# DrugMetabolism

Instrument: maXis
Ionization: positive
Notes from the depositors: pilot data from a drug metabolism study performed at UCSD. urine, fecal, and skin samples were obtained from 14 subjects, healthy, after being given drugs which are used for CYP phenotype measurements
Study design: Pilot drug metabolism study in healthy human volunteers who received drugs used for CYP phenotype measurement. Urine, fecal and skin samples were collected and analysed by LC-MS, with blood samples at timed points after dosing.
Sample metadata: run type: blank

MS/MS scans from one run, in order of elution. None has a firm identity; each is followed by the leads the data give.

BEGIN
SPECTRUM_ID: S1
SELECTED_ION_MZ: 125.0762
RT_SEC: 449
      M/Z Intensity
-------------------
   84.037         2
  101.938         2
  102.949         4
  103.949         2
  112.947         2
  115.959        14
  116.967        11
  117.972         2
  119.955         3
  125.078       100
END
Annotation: Likely inorganic or metal-containing ion. Estimated probability 0.80.

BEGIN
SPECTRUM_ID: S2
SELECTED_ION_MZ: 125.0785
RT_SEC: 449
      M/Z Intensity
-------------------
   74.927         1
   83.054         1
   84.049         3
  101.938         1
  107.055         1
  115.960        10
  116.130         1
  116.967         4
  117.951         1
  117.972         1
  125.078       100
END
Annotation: Likely inorganic or metal-containing ion. Estimated probability 0.80.

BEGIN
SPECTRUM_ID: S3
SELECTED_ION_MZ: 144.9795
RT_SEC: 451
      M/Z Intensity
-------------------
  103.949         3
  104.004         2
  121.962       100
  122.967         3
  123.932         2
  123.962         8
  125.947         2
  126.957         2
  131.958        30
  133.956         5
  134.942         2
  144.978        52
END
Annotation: Likely inorganic or metal-containing ion. Estimated probability 0.80.

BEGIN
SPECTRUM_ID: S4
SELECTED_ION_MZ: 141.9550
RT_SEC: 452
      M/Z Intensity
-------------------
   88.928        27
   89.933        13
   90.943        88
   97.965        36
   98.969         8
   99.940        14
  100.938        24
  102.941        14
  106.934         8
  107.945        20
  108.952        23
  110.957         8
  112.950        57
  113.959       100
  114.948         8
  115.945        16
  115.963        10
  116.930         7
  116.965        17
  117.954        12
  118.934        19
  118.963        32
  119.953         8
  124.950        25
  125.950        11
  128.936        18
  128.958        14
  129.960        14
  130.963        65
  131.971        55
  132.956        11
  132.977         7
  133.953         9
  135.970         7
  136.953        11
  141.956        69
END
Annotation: Likely inorganic or metal-containing ion. Estimated probability 0.80.

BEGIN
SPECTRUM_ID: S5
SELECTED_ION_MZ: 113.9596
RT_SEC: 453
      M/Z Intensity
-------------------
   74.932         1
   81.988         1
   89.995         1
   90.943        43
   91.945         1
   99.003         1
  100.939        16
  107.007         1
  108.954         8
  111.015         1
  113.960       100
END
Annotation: Likely inorganic or metal-containing ion. Estimated probability 0.80.

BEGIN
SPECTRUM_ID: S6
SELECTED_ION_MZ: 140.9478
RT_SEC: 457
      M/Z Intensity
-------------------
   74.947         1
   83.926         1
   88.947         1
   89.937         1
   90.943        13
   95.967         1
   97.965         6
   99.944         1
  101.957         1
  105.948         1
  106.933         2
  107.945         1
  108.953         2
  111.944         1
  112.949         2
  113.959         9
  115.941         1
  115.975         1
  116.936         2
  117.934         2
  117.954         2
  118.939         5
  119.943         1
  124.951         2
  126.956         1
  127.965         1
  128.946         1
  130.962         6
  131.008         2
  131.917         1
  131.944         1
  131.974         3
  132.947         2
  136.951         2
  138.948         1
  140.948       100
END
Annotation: Likely inorganic or metal-containing ion. Estimated probability 0.80.
